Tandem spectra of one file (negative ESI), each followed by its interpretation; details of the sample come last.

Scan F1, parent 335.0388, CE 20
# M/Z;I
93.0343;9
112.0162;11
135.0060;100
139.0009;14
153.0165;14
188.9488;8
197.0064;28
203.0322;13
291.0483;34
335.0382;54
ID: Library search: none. Formula: undetermined. Neutral losses: CO2 to 291.0483. Low-mass fragments fit 93.0343 C6H5O-.

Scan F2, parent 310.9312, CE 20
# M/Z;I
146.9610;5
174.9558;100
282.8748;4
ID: Likely inorganic or metal-containing ion.

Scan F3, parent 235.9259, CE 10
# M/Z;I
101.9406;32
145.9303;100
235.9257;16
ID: Likely inorganic or metal-containing ion. This scan alone may not settle the call.

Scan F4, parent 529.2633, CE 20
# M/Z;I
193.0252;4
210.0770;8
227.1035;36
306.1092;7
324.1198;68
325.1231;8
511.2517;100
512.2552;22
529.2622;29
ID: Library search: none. Formula candidates: C28H35F2N4O4-, score 0.10. Neutral losses: H2O to 511.2517.

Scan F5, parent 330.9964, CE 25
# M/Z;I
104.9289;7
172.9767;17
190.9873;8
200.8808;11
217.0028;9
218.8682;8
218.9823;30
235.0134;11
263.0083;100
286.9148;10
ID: Likely inorganic or metal-containing ion. This scan alone may not settle the call.

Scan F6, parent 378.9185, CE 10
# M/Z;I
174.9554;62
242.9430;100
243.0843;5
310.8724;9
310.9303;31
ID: Likely inorganic or metal-containing ion.

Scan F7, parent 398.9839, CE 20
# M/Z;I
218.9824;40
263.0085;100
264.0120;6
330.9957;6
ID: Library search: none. Formula candidates: C9H12N4O8PS2-, score 0.45.

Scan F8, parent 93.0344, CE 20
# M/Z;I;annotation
65.0394;1;C5H5- loss of CO
90.9041;1;
93.0343;100;C6H5O- precursor
ID: Likely formula C6H6O ([M-H]-, ion C6H5O-).

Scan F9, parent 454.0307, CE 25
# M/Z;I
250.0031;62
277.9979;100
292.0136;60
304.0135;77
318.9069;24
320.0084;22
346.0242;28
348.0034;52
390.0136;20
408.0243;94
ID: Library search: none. Formula: undetermined. Neutral losses: CH2O2 to 408.0243, CH2O2 + H2O to 390.0136, C6H8O6 to 277.9979.

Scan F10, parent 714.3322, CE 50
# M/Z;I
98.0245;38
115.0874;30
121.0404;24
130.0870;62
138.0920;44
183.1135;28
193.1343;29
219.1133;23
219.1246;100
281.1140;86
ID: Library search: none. Formula: undetermined. Low-mass fragments fit 138.0920 C8H12NO-, 130.0870 C6H12NO2-, 115.0874 C5H11N2O-, 98.0245 C4H4NO2-.

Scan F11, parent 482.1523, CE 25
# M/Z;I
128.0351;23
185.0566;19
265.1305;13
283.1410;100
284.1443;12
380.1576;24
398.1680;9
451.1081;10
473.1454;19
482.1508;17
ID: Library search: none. Formula candidates: C22H29ClN3O5S-, score 0.12. Low-mass fragments fit 128.0351 C5H6NO3-.

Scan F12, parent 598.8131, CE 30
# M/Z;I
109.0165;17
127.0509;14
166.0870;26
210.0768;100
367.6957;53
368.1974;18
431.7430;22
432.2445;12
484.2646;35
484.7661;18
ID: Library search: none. Formula: undetermined. Low-mass fragments fit 127.0509 C5H7N2O2-.

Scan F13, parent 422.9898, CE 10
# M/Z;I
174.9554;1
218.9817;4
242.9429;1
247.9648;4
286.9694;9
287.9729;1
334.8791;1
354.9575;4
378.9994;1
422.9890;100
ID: Likely inorganic or metal-containing ion.

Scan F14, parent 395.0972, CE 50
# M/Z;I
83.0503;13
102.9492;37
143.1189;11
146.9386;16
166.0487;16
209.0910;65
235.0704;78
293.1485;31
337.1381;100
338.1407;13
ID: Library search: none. Formula: undetermined. Low-mass fragments fit 143.1189 C7H15N2O-, 83.0503 C5H7O-.

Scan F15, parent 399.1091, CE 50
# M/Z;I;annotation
223.0404;19;
241.0511;19;C14H9O4-
243.0666;13;C14H11O4-
251.0354;12;
281.1184;23;C18H17O3-
309.1134;63;C19H17O4- loss of C2H2O4
310.0614;14;
335.0925;73;C20H15O5- loss of CH2O2 + H2O
353.1032;100;C20H17O6- loss of CH2O2
354.1067;13;
ID: The ion is C21H19O8-. This scan alone may not settle the call.

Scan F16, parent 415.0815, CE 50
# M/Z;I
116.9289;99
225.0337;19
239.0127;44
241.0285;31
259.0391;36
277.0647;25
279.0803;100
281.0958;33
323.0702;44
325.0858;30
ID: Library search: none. Formula: undetermined.

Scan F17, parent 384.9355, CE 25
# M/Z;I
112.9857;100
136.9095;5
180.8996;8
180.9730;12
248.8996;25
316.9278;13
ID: Likely inorganic or metal-containing ion.

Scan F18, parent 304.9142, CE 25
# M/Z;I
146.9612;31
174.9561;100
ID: Likely inorganic or metal-containing ion.

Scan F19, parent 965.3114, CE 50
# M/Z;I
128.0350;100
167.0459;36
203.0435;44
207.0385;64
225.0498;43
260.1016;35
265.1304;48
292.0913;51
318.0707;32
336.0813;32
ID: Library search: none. Formula: undetermined. Low-mass fragments fit 128.0350 C5H6NO3-.

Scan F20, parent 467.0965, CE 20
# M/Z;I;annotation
96.9605;5;
353.1032;84;C20H17O6-
354.1067;9;
399.1086;100;C21H19O8- loss of CHNaO2
400.1116;12;
421.0910;19;C21H18NaO8- loss of CH2O2
ID: Best ion formula, uncertain: C22H20NaO10-. This ion alone may not settle the call.

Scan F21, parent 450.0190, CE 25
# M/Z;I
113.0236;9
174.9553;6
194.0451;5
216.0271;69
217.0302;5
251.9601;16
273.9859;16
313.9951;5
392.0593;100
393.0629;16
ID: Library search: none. Formula: undetermined. Neutral losses: C6H8O6 to 273.9859. Low-mass fragments fit 113.0236 C5H5O3-.

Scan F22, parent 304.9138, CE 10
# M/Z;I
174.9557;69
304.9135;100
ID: Likely inorganic or metal-containing ion.

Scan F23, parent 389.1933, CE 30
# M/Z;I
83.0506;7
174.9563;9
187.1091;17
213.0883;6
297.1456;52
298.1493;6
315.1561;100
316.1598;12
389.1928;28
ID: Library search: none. Formula candidates: C17H29N2O8-, score 0.71. Assuming C17H29N2O8-: fragment formulas: 315.1561 C14H23N2O6-, 297.1456 C14H21N2O5-, 213.0883 C9H13N2O4-, 187.1091 C8H15N2O3-, 83.0506 C5H7O-.

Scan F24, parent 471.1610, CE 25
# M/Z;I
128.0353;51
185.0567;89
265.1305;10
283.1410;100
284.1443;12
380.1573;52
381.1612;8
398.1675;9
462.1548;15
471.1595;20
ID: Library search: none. Formula: undetermined. Low-mass fragments fit 128.0353 C5H6NO3-.

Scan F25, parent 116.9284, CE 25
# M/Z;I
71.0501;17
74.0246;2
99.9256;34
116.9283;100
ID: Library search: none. Formula: undetermined.

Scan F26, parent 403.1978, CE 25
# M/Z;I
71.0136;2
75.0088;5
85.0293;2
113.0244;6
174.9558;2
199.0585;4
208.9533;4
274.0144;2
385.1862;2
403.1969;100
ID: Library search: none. Formula: undetermined. Neutral losses: H2O to 385.1862. Low-mass fragments fit 113.0244 C5H5O3-, 85.0293 C4H5O2-, 75.0088 C2H3O3-, 71.0136 C3H3O2-. Possible markers: 113.0244 (hexuronic acid or hexose fragment).

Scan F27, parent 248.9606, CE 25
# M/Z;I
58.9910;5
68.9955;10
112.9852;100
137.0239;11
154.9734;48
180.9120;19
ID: Likely inorganic or metal-containing ion.

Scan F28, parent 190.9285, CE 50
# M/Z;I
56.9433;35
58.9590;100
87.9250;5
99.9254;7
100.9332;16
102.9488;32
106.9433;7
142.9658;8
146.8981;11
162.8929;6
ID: Likely inorganic or metal-containing ion.

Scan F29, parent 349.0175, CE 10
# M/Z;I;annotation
182.0286;3;C8H8NO2S-
261.9846;4;C8H8NO5S2- loss of C3H5NO2
269.0600;10;C11H13N2O4S- loss of SO3
302.9350;6;
320.9450;5;
349.0167;100;C11H13N2O7S2- precursor
ID: Likely formula C11H14N2O7S2 ([M-H]-, ion C11H13N2O7S2-). This scan alone may not settle the call.
Candidates for C11H14N2O7S2 [M-H]-, with the chance of each: CC(=O)Nc1ccc(OS(=O)(=O)O)c(SCC(N)C(=O)O)c1 (in silico): 0.14; NC(CSC(Cc1ccc(OS(=O)(=O)O)cc1)=NO)C(=O)O (in silico): 0.03; other: 0.83

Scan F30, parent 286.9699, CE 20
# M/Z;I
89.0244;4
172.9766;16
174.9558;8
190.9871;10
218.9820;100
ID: Likely inorganic or metal-containing ion.

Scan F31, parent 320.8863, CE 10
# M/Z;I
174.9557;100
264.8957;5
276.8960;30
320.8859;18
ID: Likely inorganic or metal-containing ion.

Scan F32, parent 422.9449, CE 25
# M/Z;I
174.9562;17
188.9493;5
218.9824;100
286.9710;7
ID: Likely inorganic or metal-containing ion.

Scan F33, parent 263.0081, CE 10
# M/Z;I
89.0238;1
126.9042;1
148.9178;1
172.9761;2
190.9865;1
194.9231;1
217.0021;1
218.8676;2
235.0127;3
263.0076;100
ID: Likely inorganic or metal-containing ion.

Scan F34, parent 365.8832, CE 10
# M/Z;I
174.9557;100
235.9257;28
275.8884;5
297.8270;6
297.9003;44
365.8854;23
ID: Likely inorganic or metal-containing ion.

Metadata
Species named by the depositors: Homo sapiens
Dataset: Recurrent unidentified spectra of human plasma (consensus spectra)
